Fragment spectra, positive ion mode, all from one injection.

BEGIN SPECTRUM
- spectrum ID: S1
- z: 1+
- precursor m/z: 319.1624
- picco 60.056: 11
- picco 70.065: 35 C4H8N+
- picco 72.081: 6 C4H10N+
- picco 84.081: 9 C5H10N+
- picco 90.977: 6
- picco 96.922: 8
- picco 98.060: 4 C5H8NO+
- picco 98.919: 5
- picco 110.071: 6 C5H8N3+
- picco 112.087: 5 C5H10N3+
- picco 112.896: 22
- picco 114.893: 14
- picco 116.071: 24 C5H10NO2+
- picco 118.086: 5 C5H12NO2+
- picco 122.925: 21
- picco 144.066: 7 C6H10NO3+
- picco 156.077: 5 C6H10N3O2+
- picco 158.092: 11 C6H12N3O2+
- picco 175.119: 16 C6H15N4O2+
- picco 186.088: 11 C7H12N3O3+
- picco 204.098: 40 C7H14N3O4+
- picco 229.118: 9 C10H17N2O4+
- picco 256.129: 8 C11H18N3O4+
- picco 274.139: 9 C11H20N3O5+
- picco 301.151: 49 C12H21N4O5+
- picco 302.134: 7 C12H20N3O6+
- picco 302.155: 8
- picco 319.162: 100 C12H23N4O6+ precursor
END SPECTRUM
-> Likely formula C12H22N4O6 ([M+H]+, ion C12H23N4O6+). (p = 0.72). tR 0.2 min.

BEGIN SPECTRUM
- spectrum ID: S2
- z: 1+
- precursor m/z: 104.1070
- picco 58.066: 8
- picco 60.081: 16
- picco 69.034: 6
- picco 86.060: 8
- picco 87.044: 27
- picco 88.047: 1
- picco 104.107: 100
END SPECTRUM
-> Ion formula C5H14NO+; adduct and structure open. tR 0.3 min.

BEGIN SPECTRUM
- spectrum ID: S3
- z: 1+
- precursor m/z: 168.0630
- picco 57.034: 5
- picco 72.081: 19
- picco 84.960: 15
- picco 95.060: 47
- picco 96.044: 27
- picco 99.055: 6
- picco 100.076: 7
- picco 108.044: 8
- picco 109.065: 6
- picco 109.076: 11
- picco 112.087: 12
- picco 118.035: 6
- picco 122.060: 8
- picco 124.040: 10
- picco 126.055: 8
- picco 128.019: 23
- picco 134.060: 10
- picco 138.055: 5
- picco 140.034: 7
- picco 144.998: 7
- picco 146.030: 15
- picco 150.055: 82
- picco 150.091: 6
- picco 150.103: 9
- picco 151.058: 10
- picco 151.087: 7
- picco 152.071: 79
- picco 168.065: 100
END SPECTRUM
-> Fragments with one fitting formula: 126.055 C6H8NO2+, 124.040 C6H6NO2+, 100.076 C5H10NO+, 99.055 C4H7N2O+, 96.044 C5H6NO+, 95.060 C5H7N2+, 72.081 C4H10N+, 57.034 C3H5O+. No confident formula. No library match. tR 0.3 min.

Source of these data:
Sample origin: Homo sapiens
Acquired on: Q Exactive
Method: positive mode, Q Exactive
Material: stool
Clinical group: schizophrenia
Data set: Schizophrenia and aging study
Keywords: Metabolomics, Stool, LC/MS
